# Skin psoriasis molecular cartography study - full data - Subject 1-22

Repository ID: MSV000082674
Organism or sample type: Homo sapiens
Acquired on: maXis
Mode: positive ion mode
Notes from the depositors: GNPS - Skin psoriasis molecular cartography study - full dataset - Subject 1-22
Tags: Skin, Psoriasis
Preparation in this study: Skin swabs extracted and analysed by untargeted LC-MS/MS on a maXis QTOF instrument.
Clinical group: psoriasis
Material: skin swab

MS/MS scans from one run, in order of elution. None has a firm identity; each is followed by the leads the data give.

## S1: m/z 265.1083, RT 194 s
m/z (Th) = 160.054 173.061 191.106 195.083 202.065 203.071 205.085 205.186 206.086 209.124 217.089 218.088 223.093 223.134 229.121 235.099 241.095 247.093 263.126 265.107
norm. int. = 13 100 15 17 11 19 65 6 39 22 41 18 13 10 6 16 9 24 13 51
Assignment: Ion formula probably C14H17O5+. This scan alone may not settle the call.

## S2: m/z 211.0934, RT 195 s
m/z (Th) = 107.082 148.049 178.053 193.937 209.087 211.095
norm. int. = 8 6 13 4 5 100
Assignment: Ion formula probably C9H16NaO4+. This scan alone may not settle the call.

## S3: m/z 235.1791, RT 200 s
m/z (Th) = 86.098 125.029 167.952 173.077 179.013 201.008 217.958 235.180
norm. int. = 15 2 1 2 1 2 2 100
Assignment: Ion formula probably C14H23N2O+.

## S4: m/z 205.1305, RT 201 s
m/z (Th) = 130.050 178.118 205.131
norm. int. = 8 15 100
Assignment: Composition C10H18N2NaO+; not identified further. This scan alone may not settle the call.

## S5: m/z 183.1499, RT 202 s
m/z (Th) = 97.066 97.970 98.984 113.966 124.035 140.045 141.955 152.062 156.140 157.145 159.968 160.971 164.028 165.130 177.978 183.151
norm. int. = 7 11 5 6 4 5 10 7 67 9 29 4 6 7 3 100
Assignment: Neutral losses: HCN to 156.140. Fragments with one fitting formula: 97.066 C6H9O+. No formula scored well. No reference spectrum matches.

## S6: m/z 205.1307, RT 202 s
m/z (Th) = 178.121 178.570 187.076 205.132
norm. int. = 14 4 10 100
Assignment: Composition C10H18N2NaO+; not identified further. This scan alone may not settle the call.
Fragment ions: 178.121 C9H17NNaO+ (HCN lost) | 205.132 C10H18N2NaO+ precursor

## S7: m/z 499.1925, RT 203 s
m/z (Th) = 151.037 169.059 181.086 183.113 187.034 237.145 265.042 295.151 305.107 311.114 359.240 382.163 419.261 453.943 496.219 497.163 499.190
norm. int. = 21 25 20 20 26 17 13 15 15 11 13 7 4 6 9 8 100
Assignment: Composition C25H32NaO9+; not identified further. Another ion of the same compound would help confirm this.

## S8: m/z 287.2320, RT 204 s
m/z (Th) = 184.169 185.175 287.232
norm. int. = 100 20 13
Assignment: Ion C15H31N2O3+, likely [M+H]+ of C15H30N2O3; structure open. Likely class: Carboxylic acids and derivatives.
Structure candidates for C15H30N2O3 [M+H]+, most likely first: 0.46 carboxymethyl-dimethyl-[3-(octanoylamino)propyl]azanium, CCCCCCCC(=O)NCCC[N+](C)(C)CC(=O)[O-] | 0.54 other
Fragment ions: 184.169 C11H22NO+ | 287.232 C15H31N2O3+ precursor
